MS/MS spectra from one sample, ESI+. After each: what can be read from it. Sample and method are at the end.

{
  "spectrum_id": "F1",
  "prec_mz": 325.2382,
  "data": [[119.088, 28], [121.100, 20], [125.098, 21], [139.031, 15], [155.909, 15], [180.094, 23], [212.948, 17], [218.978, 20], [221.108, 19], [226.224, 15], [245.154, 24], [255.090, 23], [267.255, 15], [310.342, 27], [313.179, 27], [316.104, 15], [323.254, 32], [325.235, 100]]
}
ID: Ion formula probably C17H34NaO4+. This ion alone may not settle the call. Much of the strong signal is not assigned to this ion. It comes off at 6.7 min.

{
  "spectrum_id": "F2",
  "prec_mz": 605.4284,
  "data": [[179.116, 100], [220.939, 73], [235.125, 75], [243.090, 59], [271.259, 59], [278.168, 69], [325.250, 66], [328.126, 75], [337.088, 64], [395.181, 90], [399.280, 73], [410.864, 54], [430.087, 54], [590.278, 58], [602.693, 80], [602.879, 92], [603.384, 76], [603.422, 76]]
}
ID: Ion formula probably C30H62NaO10+. This ion alone may not settle the call. It comes off at 6.7 min.

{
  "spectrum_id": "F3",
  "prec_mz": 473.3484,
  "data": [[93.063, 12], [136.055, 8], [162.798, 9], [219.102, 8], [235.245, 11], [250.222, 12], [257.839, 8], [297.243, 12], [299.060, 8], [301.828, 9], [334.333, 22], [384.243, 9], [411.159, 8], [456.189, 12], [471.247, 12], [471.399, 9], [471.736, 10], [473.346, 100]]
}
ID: Ion formula probably C24H50NaO7+. This ion alone may not settle the call. It comes off at 6.8 min.

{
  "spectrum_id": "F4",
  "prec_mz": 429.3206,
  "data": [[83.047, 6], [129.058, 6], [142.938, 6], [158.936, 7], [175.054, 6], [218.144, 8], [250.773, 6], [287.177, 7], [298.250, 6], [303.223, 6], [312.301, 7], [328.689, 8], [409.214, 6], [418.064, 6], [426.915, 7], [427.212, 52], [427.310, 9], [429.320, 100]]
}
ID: Ion formula probably C22H46NaO6+. This ion alone may not settle the call. It comes off at 6.8 min.

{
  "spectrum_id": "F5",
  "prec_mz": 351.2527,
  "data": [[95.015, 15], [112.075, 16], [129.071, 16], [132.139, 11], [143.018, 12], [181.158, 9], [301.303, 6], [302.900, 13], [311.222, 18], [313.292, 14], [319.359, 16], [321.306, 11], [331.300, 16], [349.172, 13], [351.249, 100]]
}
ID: Ion formula probably C19H36NaO4+. This ion alone may not settle the call. It comes off at 6.9 min.

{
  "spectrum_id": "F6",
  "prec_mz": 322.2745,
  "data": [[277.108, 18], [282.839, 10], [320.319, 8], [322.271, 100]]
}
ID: Composition C18H37NNaO2+; not identified further. This ion alone may not settle the call. It comes off at 6.9 min.

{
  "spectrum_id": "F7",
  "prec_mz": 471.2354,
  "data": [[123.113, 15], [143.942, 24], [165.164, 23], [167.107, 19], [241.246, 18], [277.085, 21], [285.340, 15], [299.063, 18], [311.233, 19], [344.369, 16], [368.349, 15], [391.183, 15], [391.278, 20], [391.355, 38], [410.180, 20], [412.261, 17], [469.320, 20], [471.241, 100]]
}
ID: By mass alone: 165.164 C12H21+. No confident formula. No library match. It comes off at 6.9 min.

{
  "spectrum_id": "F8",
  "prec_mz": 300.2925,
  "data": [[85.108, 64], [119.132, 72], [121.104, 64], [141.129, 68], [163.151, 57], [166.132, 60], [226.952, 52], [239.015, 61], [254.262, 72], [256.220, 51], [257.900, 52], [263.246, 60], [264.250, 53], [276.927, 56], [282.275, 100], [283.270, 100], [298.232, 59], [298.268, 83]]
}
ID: Composition C18H38NO2+; not identified further. It comes off at 7.0 min.

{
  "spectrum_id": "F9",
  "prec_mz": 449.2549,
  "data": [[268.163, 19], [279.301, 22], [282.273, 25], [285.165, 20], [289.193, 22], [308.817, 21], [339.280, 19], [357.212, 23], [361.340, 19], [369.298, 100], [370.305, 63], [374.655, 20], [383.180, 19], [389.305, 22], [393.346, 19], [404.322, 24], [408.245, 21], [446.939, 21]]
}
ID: Ion formula probably C20H42NaO7S+. A better scan would help confirm this. Much of the strong signal is not assigned to this ion. It comes off at 7.1 min.

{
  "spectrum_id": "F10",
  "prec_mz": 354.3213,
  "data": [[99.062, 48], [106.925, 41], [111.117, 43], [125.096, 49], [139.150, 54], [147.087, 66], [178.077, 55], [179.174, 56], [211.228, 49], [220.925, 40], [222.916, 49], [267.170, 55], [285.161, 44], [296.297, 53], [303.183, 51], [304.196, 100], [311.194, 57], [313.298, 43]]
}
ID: By mass alone: 111.117 C8H15+. No confident formula. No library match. It comes off at 7.1 min.

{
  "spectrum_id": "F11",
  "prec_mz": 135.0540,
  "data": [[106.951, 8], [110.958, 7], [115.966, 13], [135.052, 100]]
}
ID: Ion formula probably C5H8N2NaO+. This ion alone may not settle the call. It comes off at 7.1 min.

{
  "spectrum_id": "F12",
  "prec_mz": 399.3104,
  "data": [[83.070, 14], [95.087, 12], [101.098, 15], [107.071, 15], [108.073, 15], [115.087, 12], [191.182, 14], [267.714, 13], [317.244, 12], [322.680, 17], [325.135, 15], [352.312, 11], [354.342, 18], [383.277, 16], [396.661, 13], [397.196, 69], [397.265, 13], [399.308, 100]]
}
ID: By mass alone: 115.087 C5H11N2O+, 107.071 C4H11O3+. No confident formula. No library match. It comes off at 7.2 min.

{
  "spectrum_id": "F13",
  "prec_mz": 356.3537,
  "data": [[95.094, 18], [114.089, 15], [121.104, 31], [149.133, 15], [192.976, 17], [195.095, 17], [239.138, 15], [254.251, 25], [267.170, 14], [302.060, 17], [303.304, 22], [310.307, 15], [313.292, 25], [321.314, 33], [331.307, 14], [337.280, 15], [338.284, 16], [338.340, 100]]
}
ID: Ion formula probably C22H46NO2+. Much of the strong signal is not assigned to this ion. It comes off at 7.2 min.

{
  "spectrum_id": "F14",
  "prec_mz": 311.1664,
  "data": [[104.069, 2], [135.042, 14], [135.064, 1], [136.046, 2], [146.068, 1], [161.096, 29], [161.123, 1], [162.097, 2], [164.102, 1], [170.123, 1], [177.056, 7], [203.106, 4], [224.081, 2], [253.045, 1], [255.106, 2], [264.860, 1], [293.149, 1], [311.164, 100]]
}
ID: Tentatively Avobenzone, COc1ccc(C(=O)CC(=O)c2ccc(C(C)(C)C)cc2)cc1 (C20H22O3, [M+H]+). Class: Linear 1,3-diarylpropanoids. A better scan would help confirm this. (p = 0.58). It comes off at 7.3 min.
Fragment ions: 161.096 C11H13O+; 177.056 C10H9O3+; 203.106 C13H15O2+
Chance of each structure for C20H22O3 [M+H]+: Avobenzone, COc1ccc(C(=O)CC(=O)c2ccc(C(C)(C)C)cc2)cc1 (0.58); not listed (0.42)

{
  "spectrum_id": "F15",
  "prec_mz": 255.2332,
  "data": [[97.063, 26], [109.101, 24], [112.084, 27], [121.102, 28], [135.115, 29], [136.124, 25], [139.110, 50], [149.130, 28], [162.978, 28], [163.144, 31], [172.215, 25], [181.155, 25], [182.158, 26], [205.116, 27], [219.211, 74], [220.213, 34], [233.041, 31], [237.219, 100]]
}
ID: Precursor loses 2 H2O to 219.211. No confident formula. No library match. It comes off at 7.3 min.

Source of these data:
Organism or sample type: Homo sapiens
Mass spectrometer: maXis
Clinical group: healthy
Method: C18 reverse phase, ESI positive, maXis
Material: hand skin swab
Extract: ethanol-water (1:1)
Project: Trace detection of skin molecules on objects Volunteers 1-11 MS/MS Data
Keywords: proteomics
